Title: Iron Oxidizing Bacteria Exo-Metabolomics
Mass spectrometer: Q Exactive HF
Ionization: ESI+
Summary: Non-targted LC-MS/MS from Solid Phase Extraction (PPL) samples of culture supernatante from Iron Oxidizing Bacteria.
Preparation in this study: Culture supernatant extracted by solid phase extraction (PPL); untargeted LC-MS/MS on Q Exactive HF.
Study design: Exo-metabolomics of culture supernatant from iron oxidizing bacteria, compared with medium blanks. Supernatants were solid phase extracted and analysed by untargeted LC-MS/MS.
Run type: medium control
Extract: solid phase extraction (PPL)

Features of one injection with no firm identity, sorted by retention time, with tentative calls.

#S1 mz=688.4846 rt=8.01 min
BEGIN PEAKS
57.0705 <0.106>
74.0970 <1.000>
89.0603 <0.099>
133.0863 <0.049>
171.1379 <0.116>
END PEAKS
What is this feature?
Tentative formulas, best first: C33H70NO13+, score 0.61. Assuming C33H70NO13+: fragments: 171.1379 C10H19O2+, 57.0705 C4H9+. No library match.

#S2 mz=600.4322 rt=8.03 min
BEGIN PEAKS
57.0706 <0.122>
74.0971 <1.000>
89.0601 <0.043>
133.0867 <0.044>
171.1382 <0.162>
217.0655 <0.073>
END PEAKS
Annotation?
Tentative composition C29H62NO11+. The call may need more than this one scan. Estimated probability 0.67.

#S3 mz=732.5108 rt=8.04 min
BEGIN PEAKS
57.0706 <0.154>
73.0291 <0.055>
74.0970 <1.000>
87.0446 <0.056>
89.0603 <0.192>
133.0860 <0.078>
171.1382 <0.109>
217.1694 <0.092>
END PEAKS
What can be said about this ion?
Tentative formulas, best first: C35H74NO14+, score 0.61. Assuming C35H74NO14+: fragment formulas: 171.1382 C10H19O2+, 133.0860 C6H13O3+, 89.0603 C4H9O2+, 87.0446 C4H7O2+, 73.0291 C3H5O2+, 57.0706 C4H9+. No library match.

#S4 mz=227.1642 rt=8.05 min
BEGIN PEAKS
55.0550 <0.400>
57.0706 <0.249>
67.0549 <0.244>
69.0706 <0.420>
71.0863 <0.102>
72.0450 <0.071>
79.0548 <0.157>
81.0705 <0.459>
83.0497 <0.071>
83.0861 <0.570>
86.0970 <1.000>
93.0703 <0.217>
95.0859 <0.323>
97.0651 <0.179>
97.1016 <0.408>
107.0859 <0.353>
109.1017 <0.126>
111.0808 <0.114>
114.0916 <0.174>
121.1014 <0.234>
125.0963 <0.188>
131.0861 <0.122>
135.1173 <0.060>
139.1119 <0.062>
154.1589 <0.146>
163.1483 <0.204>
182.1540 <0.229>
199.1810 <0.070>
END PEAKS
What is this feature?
Precursor loses CH2O2 + H2O to 163.1483. Low-mass fragments fit 107.0859 C8H11+, 97.1016 C7H13+, 95.0859 C7H11+, 83.0861 C6H11+, 81.0705 C6H9+. No confident formula. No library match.

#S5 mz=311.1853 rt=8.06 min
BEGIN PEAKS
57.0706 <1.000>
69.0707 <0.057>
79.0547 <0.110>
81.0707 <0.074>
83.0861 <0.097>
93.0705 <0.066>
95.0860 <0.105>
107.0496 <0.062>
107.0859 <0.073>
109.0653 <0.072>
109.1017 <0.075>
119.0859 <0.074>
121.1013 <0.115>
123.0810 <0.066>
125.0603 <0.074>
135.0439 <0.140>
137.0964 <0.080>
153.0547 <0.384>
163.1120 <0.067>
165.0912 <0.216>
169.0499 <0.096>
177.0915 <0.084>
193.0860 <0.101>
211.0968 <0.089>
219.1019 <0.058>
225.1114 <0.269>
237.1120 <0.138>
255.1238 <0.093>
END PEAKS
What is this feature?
Fragments: 153.0547 C8H9O3+, 57.0706 C4H9+. C17H27O5+; most likely C17H26O5 as [M+H]+. No structure assigned. Estimated probability 0.82.

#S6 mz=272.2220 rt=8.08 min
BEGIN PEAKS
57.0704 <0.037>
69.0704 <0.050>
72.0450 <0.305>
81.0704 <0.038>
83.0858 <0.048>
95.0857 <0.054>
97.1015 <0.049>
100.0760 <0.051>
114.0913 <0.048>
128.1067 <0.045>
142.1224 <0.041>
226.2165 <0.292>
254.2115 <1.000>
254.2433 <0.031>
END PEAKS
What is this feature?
Precursor loses H2O to 254.2115, CH2O2 to 226.2165. C15H30NO3+; most likely C15H29NO3 as [M+H]+. No structure assigned. Estimated probability 0.89.
Chance of each structure for C15H29NO3 [M+H]+: CN(C)C(=O)CCCCCCCCCCCC(=O)O (in silico) (13%) | N-Dodecanoyl-N-methylglycine, CCCCCCCCCCCC(=O)N(C)CC(=O)O (7%) | other (80%)

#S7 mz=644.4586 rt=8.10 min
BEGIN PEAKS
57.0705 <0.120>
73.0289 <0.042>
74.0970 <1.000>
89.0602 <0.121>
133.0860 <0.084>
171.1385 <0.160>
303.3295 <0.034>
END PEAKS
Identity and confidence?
Tentative formulas, best first: C31H66NO12+, score 0.75. Assuming C31H66NO12+: main product ions: 171.1385 C10H19O2+, 89.0602 C4H9O2+. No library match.

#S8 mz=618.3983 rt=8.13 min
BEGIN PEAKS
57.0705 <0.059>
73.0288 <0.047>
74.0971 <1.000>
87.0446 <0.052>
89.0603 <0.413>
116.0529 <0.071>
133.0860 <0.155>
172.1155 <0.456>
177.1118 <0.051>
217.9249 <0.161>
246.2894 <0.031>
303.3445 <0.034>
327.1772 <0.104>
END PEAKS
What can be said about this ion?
Low-mass fragments fit 133.0860 C6H13O3+, 89.0603 C4H9O2+, 87.0446 C4H7O2+, 74.0971 C4H12N+, 57.0705 C4H9+. No confident formula. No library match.

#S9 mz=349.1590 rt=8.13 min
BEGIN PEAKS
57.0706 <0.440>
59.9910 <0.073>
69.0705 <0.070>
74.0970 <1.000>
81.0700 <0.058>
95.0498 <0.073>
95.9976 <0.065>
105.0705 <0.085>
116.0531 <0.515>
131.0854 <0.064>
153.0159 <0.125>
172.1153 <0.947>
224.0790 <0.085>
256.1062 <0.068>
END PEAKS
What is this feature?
Low-mass fragments fit 105.0705 C8H9+, 95.0498 C6H7O+, 81.0700 C6H9+, 74.0970 C4H12N+, 69.0705 C5H9+. No confident formula. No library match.

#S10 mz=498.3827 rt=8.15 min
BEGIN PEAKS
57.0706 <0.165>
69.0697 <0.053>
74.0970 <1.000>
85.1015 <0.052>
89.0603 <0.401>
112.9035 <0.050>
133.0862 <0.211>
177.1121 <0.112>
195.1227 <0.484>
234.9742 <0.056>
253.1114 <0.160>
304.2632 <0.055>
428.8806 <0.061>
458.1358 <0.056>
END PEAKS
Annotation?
Low-mass fragments fit 133.0862 C6H13O3+, 89.0603 C4H9O2+, 85.1015 C6H13+, 74.0970 C4H12N+, 69.0697 C5H9+. No confident formula. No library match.

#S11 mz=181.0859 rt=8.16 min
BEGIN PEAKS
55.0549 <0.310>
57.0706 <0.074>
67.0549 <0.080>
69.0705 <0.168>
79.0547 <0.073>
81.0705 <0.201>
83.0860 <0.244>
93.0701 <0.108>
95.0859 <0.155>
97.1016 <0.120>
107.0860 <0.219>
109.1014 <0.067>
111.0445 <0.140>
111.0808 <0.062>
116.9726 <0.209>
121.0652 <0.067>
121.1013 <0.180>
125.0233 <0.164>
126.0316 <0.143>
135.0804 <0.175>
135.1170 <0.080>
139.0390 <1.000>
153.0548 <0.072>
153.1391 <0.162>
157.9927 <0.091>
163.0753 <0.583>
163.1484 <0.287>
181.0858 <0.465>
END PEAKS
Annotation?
Precursor loses H2O to 163.0753, C3H6 to 139.0390, CH2O2 to 135.0804, C2H2O3 to 107.0860. Assigned ions: 163.0753 C10H11O2+, 139.0390 C7H7O3+, 83.0860 C6H11+, 55.0549 C4H7+. C10H13O3+; most likely C10H12O3 as [M+H]+. No structure assigned. Estimated probability 0.72.

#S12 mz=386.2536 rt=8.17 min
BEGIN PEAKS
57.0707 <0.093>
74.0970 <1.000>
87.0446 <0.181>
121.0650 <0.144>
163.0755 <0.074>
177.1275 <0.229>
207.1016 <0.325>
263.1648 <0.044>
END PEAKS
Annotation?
Low-mass fragments fit 121.0650 C8H9O+, 87.0446 C4H7O2+, 74.0970 C4H12N+. No confident formula. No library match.

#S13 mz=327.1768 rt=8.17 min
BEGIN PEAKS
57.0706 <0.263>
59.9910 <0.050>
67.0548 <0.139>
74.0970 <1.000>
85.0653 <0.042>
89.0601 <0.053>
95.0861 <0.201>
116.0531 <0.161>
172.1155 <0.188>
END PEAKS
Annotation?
Low-mass fragments fit 95.0861 C7H11+, 89.0601 C4H9O2+, 74.0970 C4H12N+, 67.0548 C5H7+. No confident formula. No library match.

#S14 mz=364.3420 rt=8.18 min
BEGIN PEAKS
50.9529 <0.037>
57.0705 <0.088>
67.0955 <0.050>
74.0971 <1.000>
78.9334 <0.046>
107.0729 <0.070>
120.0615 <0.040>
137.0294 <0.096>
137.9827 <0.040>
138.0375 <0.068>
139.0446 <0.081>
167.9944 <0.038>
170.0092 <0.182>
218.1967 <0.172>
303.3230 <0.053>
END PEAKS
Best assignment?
Low-mass fragments fit 74.0971 C4H12N+, 57.0705 C4H9+. No confident formula. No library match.

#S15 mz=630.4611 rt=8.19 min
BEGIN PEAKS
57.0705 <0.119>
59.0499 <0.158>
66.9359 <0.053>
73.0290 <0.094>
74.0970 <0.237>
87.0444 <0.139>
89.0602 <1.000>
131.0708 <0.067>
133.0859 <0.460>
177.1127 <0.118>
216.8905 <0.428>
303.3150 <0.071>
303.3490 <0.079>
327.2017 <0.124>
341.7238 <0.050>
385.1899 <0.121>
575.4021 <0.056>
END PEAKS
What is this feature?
Low-mass fragments fit 89.0602 C4H9O2+, 87.0444 C4H7O2+, 74.0970 C4H12N+, 73.0290 C3H5O2+, 57.0705 C4H9+. No confident formula. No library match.
